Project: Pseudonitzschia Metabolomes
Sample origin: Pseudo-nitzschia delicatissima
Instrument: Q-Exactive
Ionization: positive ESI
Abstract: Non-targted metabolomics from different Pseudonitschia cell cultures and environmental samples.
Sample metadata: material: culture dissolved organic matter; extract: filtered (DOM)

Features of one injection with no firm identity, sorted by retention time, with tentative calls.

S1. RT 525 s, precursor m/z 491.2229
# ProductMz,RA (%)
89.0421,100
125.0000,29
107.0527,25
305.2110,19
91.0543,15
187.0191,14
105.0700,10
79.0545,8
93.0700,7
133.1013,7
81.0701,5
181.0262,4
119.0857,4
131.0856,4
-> Low-mass fragments fit 133.1013 C10H13+, 105.0700 C8H9+, 93.0700 C7H9+, 91.0543 C7H7+, 79.0545 C6H7+. No formula scored well. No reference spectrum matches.

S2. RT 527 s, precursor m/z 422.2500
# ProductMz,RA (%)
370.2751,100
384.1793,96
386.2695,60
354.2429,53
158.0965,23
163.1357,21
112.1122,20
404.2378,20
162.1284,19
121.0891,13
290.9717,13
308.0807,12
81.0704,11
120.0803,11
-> Low-mass fragments fit 162.1284 C11H16N+, 158.0965 C11H12N+, 120.0803 C8H10N+, 112.1122 C7H14N+, 81.0704 C6H9+. No formula scored well. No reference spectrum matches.

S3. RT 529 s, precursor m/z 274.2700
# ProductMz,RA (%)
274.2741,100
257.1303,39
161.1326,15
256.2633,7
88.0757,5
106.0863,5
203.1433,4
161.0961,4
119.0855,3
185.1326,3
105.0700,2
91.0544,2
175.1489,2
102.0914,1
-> No formula scored well. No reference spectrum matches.
